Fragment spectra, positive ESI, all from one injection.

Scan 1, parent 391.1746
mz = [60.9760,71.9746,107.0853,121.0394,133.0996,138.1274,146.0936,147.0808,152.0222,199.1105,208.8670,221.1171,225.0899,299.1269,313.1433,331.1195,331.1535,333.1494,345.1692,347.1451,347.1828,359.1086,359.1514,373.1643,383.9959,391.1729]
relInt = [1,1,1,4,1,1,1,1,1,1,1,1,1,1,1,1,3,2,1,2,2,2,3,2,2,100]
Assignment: Ion C21H27O7+, likely [M+H]+ of C21H26O7; structure open. Retention 6.8 min.

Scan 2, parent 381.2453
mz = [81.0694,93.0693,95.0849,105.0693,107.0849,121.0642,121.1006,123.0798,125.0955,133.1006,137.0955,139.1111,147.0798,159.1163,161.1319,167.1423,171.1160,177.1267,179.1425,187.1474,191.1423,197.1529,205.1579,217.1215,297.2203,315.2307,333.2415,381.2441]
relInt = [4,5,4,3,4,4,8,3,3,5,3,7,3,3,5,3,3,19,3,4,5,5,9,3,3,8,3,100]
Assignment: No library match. Formula candidates: C22H37O3S+, score 0.75. If C22H37O3S+: peaks explained: 333.2415 C21H33O3+, 315.2307 C21H31O2+, 297.2203 C21H29O+, 217.1215 C14H17O2+, 205.1579 C14H21O+, 197.1529 C12H21O2+, 191.1423 C13H19O+, 187.1474 C14H19+, 179.1425 C12H19O+, 177.1267 C12H17O+, 171.1160 C13H15+, 167.1423 C11H19O+, 161.1319 C12H17+, 159.1163 C12H15+, 147.0798 C10H11O+, 139.1111 C9H15O+, 137.0955 C9H13O+, 133.1006 C10H13+, 125.0955 C8H13O+, 123.0798 C8H11O+, 121.1006 C9H13+, 121.0642 C8H9O+, 107.0849 C8H11+, 105.0693 C8H9+, 95.0849 C7H11+, 93.0693 C7H9+, 81.0694 C6H9+. Losses from the precursor: CH4S to 333.2415. Retention 6.9 min.

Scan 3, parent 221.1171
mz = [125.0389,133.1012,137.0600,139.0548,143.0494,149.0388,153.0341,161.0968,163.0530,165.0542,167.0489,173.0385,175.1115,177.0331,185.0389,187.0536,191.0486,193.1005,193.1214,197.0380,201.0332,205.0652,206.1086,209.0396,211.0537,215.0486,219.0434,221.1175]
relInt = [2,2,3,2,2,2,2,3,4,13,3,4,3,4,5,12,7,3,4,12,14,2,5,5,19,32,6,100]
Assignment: The ion is C13H17O3+. A better scan would help confirm this. Retention 9.4 min.

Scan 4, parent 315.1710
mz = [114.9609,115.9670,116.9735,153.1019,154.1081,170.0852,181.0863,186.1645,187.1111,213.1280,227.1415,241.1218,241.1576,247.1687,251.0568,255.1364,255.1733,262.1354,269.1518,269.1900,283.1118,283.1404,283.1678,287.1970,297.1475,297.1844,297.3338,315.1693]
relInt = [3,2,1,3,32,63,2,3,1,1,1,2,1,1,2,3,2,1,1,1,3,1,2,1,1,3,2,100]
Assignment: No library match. Formula: undetermined. Small ions: 154.1081 C6H12N5+, 153.1019 C8H13N2O+. Retention 9.3 min.

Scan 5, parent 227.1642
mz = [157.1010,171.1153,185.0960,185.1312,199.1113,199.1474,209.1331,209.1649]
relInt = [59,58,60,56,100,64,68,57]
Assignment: The ion is C13H23O3+. A better scan would help confirm this. Retention 9.3 min.

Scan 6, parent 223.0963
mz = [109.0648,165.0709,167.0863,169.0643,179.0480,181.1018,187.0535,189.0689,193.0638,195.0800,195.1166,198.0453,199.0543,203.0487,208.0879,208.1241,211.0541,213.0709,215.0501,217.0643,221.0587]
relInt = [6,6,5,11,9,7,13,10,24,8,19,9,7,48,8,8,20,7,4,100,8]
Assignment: The ion is C12H15O4+. A better scan would help confirm this. Retention 7.8 min.

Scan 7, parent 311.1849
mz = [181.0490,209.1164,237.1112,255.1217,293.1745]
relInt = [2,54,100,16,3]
ion = ["","C12H17O3+","C13H17O4+ (C4H10O lost)","C13H19O5+ (C4H8 lost)",""]
Assignment: Ion C17H27O5+, likely [M+H]+ of C17H26O5; structure open. (p = 0.83). Retention 8.1 min.

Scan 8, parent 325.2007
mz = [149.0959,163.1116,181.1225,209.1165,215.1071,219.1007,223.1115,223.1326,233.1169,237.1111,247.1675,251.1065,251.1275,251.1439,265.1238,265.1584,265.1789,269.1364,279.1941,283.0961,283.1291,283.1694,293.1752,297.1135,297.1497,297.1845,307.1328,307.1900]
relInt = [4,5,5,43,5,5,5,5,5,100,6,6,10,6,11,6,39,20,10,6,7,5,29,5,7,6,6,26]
ion = ["C10H13O+","C11H15O+","C11H17O2+","C12H17O3+","","","C16H15O+","C13H19O3+","","C13H17O4+ (C5H12O lost)","C16H23O2+ (C2H6O3 lost)","","C14H19O4+ (C4H10O lost)","","","","C16H25O3+ (C2H4O2 lost)","C14H21O5+ (C4H8 lost)","C17H27O3+ (CH2O2 lost)","","","","","","","","","C18H27O4+ (H2O lost)"]
Assignment: Ion C18H29O5+, likely [M+H]+ of C18H28O5; structure open. (p = 0.83). Retention 8.7 min.

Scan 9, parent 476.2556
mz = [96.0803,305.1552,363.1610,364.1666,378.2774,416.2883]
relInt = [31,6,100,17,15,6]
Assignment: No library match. Formula: undetermined. Losses from the precursor: H3PO4 to 378.2774. Small ions: 96.0803 C6H10N+. Retention 8.4 min.

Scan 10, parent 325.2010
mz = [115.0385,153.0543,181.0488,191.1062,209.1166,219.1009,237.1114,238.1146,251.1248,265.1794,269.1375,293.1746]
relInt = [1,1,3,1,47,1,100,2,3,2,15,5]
ion = ["","","","","C12H17O3+","","C13H17O4+ (C5H12O lost)","","","","C14H21O5+ (C4H8 lost)",""]
Assignment: Ion C18H29O5+, likely [M+H]+ of C18H28O5; structure open. (p = 0.83). Retention 9.3 min.

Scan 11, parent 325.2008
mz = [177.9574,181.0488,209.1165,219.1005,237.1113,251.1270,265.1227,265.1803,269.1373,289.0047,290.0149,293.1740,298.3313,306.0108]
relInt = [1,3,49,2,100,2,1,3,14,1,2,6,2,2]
ion = ["","","C12H17O3+","","C13H17O4+ (C5H12O lost)","","","","C14H21O5+ (C4H8 lost)","","","C17H25O4+ (CH4O lost)","",""]
Assignment: Ion C18H29O5+, likely [M+H]+ of C18H28O5; structure open. (p = 0.82). Retention 9.1 min.

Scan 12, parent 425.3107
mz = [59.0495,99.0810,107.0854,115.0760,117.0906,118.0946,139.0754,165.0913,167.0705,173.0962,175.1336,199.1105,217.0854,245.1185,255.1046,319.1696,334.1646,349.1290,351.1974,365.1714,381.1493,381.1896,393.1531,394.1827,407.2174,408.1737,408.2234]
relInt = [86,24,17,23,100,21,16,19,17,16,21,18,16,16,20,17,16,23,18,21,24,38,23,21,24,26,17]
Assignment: Likely PPG (7), CC(O)COC(C)COC(C)COC(C)COC(C)COC(C)COC(C)CO (C21H44O8, [M+H]+). Retention 6.5 min.

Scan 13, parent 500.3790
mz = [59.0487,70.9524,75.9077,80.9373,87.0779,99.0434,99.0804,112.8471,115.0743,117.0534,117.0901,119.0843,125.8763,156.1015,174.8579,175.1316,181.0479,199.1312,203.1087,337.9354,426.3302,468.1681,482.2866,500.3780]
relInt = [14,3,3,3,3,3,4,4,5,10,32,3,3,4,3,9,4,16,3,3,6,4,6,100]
ion = ["C3H7O+","","","","","C5H7O2+","C6H11O+","","C6H11O2+","C5H9O3+","C6H13O2+","C9H11+","","C8H14NO2+","","C9H19O3+","C9H9O4+","C11H19O3+","","","","","","precursor"]
Assignment: Likely PPG (8), CC(O)COC(C)COC(C)COC(C)COC(C)COC(C)COC(C)COC(C)CO (C24H50O9, [M+NH4]+). A better scan would help confirm this. (p = 0.74). Retention 7.2 min.
Possible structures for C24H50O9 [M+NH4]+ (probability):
  PPG (8), CC(O)COC(C)COC(C)COC(C)COC(C)COC(C)COC(C)COC(C)CO, p=74%
  none of these, p=26%

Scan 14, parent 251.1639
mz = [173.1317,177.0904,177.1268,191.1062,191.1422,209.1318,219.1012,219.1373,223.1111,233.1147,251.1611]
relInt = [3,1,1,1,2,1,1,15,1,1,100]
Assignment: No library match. Formula candidates: C15H23O3+, score 0.87. If C15H23O3+: peaks explained: 219.1373 C14H19O2+, 191.1422 C13H19O+, 191.1062 C12H15O2+, 177.0904 C11H13O2+, 173.1317 C13H17+. Losses from the precursor: CH4O to 219.1373, C2H4O2 to 191.1422. Retention 8.5 min.

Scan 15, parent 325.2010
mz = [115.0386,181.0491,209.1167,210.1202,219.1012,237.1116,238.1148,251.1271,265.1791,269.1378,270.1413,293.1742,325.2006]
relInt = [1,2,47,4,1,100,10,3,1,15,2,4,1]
ion = ["","","C12H17O3+","","","C13H17O4+ (C5H12O lost)","","","","C14H21O5+ (C4H8 lost)","","","precursor"]
Assignment: Ion C18H29O5+, likely [M+H]+ of C18H28O5; structure open. (p = 0.82). Retention 9.1 min.

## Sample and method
Source given for the study: environmental samples
Mass spectrometer: LTQ Orbitrap Elite
Material: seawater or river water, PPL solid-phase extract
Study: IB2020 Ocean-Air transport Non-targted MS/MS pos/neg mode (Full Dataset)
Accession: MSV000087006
